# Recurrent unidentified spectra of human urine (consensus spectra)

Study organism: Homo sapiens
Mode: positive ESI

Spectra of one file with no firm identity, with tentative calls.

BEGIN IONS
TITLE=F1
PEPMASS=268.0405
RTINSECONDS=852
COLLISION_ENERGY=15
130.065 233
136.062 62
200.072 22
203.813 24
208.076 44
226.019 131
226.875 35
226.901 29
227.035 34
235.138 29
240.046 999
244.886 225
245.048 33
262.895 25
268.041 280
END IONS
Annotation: Losses from the precursor: CO to 240.046. Fragments with one fitting formula: 130.065 C9H8N+. Formula: undetermined. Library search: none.

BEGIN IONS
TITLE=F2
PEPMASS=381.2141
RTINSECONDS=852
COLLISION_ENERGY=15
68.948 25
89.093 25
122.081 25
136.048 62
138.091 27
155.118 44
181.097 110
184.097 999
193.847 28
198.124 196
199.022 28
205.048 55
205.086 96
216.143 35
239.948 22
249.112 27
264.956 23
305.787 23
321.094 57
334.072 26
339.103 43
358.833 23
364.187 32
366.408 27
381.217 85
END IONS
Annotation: Tentative formulas, best first: C18H29N4O5+ (score 0.52, explains 51%). Top candidate: [M+H]+ of C18H28N4O5. Under C18H29N4O5+: peaks explained: 205.086 C12H13O3+, 198.124 C9H16N3O2+, 184.097 C9H14NO3+, 181.097 C9H13N2O2+, 155.118 C8H15N2O+. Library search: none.

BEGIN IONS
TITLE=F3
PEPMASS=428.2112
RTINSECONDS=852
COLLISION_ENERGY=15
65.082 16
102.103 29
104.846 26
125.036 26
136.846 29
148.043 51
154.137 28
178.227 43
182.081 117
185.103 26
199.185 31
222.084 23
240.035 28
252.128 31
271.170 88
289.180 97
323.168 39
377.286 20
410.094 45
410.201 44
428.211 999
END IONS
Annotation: Losses from the precursor: H2O to 410.201. Fragments with one fitting formula: 102.103 C4H12N3+. Formula: undetermined. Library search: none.

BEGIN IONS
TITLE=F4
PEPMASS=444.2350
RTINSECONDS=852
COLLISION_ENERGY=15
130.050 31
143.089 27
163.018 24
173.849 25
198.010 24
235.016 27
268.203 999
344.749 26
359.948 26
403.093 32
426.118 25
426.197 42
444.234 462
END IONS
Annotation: Losses from the precursor: C6H8O6 to 268.203. Tentative formulas, best first: C20H34N3O8+ (score 0.10, explains 44%). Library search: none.

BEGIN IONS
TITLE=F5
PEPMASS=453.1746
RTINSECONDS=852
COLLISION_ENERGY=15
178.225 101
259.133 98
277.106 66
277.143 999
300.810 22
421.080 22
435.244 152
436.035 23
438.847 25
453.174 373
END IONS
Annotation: Ion formula probably C22H29O10+. This ion alone may not settle the call. (p = 0.72).
Fragment ions: 453.174 C22H29O10+ (precursor) | 277.143 C16H21O4+ | 259.133 C16H19O3+

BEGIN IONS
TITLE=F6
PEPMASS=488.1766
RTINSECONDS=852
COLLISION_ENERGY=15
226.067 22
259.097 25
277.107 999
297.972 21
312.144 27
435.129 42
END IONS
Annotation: Likely formula C21H26O12 ([M+NH4]+, ion C21H30NO12+). A better scan would help confirm this. (p = 0.89).
Fragment ions: 435.129 C21H23O10+ loss of 2 H2O + NH3 | 277.107 C15H17O5+

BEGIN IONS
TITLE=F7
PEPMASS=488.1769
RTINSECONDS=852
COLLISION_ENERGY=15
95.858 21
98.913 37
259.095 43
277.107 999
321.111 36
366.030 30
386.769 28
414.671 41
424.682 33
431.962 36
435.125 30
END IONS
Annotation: Likely formula C21H26O12 ([M+NH4]+, ion C21H30NO12+). A better scan would help confirm this. (p = 0.89).
Fragment ions: 277.107 C15H17O5+

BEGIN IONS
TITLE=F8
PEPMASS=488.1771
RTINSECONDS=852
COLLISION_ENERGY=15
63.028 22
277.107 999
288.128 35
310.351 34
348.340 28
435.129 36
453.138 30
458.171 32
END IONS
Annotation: Ion formula probably C21H30NO12+. (p = 0.74).
Fragment ions: 277.107 C15H17O5+

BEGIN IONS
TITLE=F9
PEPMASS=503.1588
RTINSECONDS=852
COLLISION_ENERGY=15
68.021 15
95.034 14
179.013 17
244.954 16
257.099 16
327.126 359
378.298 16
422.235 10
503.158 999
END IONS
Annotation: [M+H]+ of C25H27ClN2O7; a weak lead is O=C(O)C1OC(Oc2cnc3c(c2)CCc2cc(Cl)ccc2C3=C2CCNCC2)C(O)C(O)C1O or something close to it. (p = 0.63).
Possible structures for C25H27ClN2O7 [M+H]+ (probability): O=C(O)C1OC(Oc2cnc3c(c2)CCc2cc(Cl)ccc2C3=C2CCNCC2)C(O)C(O)C1O (0.63) | other (0.37)
Fragment ions: 503.158 C25H28ClN2O7+ (precursor) | 327.126 C19H20ClN2O+

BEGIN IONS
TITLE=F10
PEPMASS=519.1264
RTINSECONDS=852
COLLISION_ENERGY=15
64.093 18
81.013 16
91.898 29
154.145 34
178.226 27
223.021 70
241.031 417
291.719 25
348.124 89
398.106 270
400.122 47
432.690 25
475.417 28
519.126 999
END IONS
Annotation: Tentative formulas, best first: C24H27N2O7S2+ (score 0.23, explains 61%). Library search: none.

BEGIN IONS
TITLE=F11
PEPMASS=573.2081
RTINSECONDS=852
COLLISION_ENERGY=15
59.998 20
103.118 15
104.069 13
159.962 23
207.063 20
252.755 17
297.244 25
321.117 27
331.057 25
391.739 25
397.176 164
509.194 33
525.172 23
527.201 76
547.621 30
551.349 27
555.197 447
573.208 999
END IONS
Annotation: Ion formula probably C28H33N2O11+. (p = 0.53).
Fragment ions: 573.208 C28H33N2O11+ (precursor) | 555.197 C28H31N2O10+ loss of H2O | 509.194 C27H29N2O8+ loss of CH2O2 + H2O | 397.176 C22H25N2O5+ | 331.057 C15H11N2O7+

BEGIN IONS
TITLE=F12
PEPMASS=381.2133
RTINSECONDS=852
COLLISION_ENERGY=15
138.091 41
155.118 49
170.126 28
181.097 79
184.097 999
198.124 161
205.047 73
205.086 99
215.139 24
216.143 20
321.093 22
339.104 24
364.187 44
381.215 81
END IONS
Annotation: Tentative formulas, best first: C18H29N4O5+ (score 0.78, explains 61%). Top candidate: [M+H]+ of C18H28N4O5. Under C18H29N4O5+: fragment formulas: 364.187 C18H26N3O5+, 205.086 C12H13O3+, 198.124 C9H16N3O2+, 184.097 C9H14NO3+, 181.097 C9H13N2O2+, 155.118 C8H15N2O+, 138.091 C8H12NO+. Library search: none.

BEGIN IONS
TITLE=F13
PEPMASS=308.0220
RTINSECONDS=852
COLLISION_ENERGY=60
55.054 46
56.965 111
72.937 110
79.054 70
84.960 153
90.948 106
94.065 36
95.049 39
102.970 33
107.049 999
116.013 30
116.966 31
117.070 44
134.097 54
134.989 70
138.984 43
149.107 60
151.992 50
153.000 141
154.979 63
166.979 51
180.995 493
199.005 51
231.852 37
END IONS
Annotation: Fragments with one fitting formula: 107.049 C7H7O+, 79.054 C6H7+. Formula: undetermined. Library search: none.

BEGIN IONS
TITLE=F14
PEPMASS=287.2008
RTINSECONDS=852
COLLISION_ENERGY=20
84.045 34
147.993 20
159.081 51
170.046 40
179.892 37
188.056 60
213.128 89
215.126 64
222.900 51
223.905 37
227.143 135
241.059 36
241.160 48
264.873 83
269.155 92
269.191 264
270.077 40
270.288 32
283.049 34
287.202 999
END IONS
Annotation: Likely formula C19H26O2 ([M+H]+, ion C19H27O2+).

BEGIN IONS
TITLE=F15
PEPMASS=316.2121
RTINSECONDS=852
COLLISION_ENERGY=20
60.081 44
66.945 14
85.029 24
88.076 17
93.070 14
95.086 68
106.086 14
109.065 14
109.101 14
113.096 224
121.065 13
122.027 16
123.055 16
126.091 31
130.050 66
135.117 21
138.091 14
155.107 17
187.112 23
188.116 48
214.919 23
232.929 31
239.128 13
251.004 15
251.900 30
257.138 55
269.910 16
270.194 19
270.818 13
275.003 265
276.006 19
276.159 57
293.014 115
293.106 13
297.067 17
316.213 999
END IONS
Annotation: Ion formula C16H30NO5+; adduct and structure open. A better scan would help confirm this.
